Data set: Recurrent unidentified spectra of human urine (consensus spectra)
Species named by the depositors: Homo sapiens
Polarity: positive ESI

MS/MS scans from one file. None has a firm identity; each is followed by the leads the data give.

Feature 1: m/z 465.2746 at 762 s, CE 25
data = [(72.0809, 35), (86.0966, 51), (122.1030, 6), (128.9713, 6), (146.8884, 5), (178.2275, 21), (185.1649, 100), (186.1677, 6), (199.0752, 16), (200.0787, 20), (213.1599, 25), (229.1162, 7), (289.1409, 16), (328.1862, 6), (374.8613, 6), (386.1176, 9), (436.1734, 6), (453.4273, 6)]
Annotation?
Low-mass fragments fit 86.0966 C5H12N+, 72.0809 C4H10N+.

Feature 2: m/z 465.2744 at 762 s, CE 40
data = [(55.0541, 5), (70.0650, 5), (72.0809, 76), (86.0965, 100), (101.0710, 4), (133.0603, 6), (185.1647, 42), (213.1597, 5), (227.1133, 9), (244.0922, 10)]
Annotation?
Low-mass fragments fit 86.0965 C5H12N+, 72.0809 C4H10N+, 70.0650 C4H8N+. Candidate ion formulas, none certain: C20H41N4O6S+ (74% of fragment height).

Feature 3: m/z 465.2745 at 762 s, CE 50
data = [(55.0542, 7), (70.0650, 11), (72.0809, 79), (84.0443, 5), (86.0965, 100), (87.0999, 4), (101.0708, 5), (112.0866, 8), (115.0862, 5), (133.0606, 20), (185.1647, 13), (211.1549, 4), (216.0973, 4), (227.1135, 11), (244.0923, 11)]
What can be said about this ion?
Low-mass fragments fit 101.0708 C4H9N2O+, 86.0965 C5H12N+, 72.0809 C4H10N+, 70.0650 C4H8N+, 55.0542 C4H7+.

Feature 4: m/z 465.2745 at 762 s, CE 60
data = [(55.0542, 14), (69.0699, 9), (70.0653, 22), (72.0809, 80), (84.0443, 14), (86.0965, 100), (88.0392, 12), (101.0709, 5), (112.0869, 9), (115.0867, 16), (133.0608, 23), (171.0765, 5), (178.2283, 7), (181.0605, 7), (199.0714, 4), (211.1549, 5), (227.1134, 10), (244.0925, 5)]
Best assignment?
Low-mass fragments fit 115.0867 C5H11N2O+, 112.0869 C5H10N3+, 101.0709 C4H9N2O+, 88.0392 C3H6NO2+, 86.0965 C5H12N+, 84.0443 C4H6NO+, 72.0809 C4H10N+, 70.0653 C4H8N+, 69.0699 C5H9+, 55.0542 C4H7+. Candidate ion formulas, none certain: C20H41N4O6S+ (80% of fragment height).

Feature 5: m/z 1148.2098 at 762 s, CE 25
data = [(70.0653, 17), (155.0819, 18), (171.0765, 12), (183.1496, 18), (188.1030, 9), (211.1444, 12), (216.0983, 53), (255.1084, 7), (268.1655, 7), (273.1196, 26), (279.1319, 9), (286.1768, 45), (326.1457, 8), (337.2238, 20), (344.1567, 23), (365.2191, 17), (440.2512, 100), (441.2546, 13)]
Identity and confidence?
Low-mass fragments fit 171.0765 C7H11N2O3+, 155.0819 C7H11N2O2+, 70.0653 C4H8N+.

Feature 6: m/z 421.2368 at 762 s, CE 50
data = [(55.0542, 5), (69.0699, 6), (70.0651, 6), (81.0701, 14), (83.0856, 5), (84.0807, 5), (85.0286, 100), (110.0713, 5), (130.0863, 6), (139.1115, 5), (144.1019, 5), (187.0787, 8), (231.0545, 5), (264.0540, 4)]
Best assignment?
Low-mass fragments fit 139.1115 C9H15O+, 130.0863 C6H12NO2+, 85.0286 C4H5O2+, 81.0701 C6H9+, 70.0651 C4H8N+, 69.0699 C5H9+, 55.0542 C4H7+. Candidate ion formulas, none certain: C19H37N2O6S+ (88% of fragment height); C22H34ClN4O2+ (87% of fragment height).

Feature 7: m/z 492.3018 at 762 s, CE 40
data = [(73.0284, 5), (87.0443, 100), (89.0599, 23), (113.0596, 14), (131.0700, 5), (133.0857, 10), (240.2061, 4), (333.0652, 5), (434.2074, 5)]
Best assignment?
Tentatively OCCOCCOCCOCCOCCOOCCOCCOCCOCCOCCO or a related isomer (C20H42O12, [M+NH4]+). Class: Organooxygen compounds. Estimated probability 0.52.
Structure candidates for C20H42O12 [M+NH4]+, most likely first: 0.19 OCCOCCOCCOCCOCCOOCCOCCOCCOCCOCCO; 0.81 none of these
Fragment ions: 73.0284 = C3H5O2+; 87.0443 = C4H7O2+; 89.0599 = C4H9O2+; 113.0596 = C6H9O2+; 131.0700 = C6H11O3+; 133.0857 = C6H13O3+

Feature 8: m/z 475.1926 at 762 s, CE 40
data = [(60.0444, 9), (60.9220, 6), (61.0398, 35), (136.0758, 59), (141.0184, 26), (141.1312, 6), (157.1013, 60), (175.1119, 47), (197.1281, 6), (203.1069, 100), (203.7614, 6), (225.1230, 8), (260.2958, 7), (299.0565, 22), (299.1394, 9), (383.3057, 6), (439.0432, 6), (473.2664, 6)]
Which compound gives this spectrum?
Low-mass fragments fit 157.1013 C12H13+, 141.0184 C6H5O4+, 136.0758 C8H10NO+, 60.0444 C2H6NO+. Candidate ion formulas, none certain: C20H31N2O11+ (61% of fragment height).
